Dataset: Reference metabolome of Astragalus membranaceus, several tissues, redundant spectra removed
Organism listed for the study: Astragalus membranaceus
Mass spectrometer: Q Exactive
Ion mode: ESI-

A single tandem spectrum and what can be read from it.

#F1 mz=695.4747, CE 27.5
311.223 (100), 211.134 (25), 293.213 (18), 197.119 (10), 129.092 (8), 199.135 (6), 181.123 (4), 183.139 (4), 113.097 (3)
Ranked ion formulas (unconfirmed): C39H67O10-, score 0.90. If C39H67O10-: peaks explained: 311.223 C18H31O4-, 293.213 C18H29O3-, 211.134 C12H19O3-, 199.135 C11H19O3-, 197.119 C11H17O3-, 129.092 C7H13O2-.
